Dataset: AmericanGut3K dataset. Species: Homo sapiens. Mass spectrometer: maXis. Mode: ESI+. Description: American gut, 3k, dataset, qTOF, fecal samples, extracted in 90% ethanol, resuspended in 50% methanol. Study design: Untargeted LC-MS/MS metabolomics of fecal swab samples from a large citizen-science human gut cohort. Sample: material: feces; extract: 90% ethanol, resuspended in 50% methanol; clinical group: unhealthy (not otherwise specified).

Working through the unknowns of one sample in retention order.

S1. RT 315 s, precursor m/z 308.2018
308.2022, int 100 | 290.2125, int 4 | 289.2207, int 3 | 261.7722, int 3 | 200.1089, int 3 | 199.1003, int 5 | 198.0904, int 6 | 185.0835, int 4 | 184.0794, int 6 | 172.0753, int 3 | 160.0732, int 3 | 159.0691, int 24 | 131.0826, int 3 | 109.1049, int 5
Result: Best ion formula, uncertain: C21H26NO+.

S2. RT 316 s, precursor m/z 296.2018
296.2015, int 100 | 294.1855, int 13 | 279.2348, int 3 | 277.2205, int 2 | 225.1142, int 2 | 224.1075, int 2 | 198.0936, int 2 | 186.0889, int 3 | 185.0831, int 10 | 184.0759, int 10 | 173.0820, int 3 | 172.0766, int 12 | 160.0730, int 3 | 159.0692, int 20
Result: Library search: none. Tentative formulas, best first: C20H26NO+ (66% of fragment height). The first would be C20H25NO as [M+H]+. Assuming C20H26NO+: peaks explained: 224.1075 C15H14NO+, 198.0936 C13H12NO+, 184.0759 C12H10NO+, 172.0766 C11H10NO+.

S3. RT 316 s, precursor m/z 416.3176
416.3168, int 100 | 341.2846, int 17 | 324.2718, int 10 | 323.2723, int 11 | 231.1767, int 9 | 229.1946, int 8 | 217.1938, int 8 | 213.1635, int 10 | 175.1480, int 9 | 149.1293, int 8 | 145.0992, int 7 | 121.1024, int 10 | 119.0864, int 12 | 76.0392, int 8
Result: Ion formula C26H42NO3+; adduct and structure open. A better scan would help confirm this.

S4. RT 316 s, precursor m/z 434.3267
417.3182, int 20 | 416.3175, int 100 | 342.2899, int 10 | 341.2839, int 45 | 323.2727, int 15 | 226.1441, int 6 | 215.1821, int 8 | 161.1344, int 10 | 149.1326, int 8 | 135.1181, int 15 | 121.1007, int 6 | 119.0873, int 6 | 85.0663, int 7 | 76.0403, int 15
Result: Likely Glycolithocholic acid, CC(CCC(=O)NCC(=O)O)C1CCC2C3CCC4CC(O)CCC4(C)C3CCC12C or a close isomer (C26H43NO4, [M+H]+). A better scan would help confirm this. (p = 0.83).
Assigned peaks: 76.0403: C2H6NO2+; 135.1181: C10H15+; 149.1326: C11H17+; 226.1441: C12H20NO3+; 341.2839: C24H37O+ (loss of C2H7NO3); 416.3175: C26H42NO3+ (loss of H2O)
Chance of each structure for C26H43NO4 [M+H]+: Glycolithocholic acid, CC(CCC(=O)NCC(=O)O)C1CCC2C3CCC4CC(O)CCC4(C)C3CCC12C 32%; something else 68%

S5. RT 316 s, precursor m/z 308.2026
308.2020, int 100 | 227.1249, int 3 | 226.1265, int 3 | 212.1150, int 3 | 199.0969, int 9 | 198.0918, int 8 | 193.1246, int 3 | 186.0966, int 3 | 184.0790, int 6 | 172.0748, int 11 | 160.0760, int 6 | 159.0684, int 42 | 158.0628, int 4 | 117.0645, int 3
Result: Best ion formula, uncertain: C21H26NO+. A better scan would help confirm this. (p = 0.77).
Assigned peaks: 159.0684: C10H9NO+•; 160.0760: C10H10NO+; 198.0918: C13H12NO+; 308.2020: C21H26NO+ precursor

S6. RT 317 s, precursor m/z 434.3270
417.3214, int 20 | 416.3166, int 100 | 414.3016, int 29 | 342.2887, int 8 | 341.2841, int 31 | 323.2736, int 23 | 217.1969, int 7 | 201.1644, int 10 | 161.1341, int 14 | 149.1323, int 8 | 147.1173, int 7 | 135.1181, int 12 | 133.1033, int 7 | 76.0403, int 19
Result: Tentatively Glycolithocholic acid, CC(CCC(=O)NCC(=O)O)C1CCC2C3CCC4CC(O)CCC4(C)C3CCC12C (C26H43NO4, [M+H]+). Likely class: Steroids and steroid derivatives. (p = 0.52).
Assigned peaks: 76.0403: C2H6NO2+; 135.1181: C10H15+; 147.1173: C11H15+; 149.1323: C11H17+; 161.1341: C12H17+; 201.1644: C15H21+; 217.1969: C16H25+; 323.2736: C24H35+; 341.2841: C24H37O+ (loss of C2H7NO3); 416.3166: C26H42NO3+ (loss of H2O)
Chance of each structure for C26H43NO4 [M+H]+: Glycolithocholic acid, CC(CCC(=O)NCC(=O)O)C1CCC2C3CCC4CC(O)CCC4(C)C3CCC12C 52%; CC(CC(O)C(=O)NCC(=O)O)C1CCC2C3CCC4CCCCC4(C)C3CCC12C 3%; something else 45%

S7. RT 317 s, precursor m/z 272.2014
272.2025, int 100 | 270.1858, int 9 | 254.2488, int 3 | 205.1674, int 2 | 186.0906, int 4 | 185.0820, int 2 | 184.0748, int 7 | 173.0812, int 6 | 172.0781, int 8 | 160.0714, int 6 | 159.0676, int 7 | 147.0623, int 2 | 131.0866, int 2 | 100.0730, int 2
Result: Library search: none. No confident formula. Low-mass fragments fit 131.0866 C10H11+.

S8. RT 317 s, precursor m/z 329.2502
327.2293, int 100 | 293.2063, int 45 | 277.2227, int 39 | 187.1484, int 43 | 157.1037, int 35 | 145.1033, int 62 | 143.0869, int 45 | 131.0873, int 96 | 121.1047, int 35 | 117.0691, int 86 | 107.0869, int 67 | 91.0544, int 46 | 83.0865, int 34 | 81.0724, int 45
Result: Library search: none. No confident formula. Low-mass fragments fit 143.0869 C11H11+, 107.0869 C8H11+, 91.0544 C7H7+, 83.0865 C6H11+.
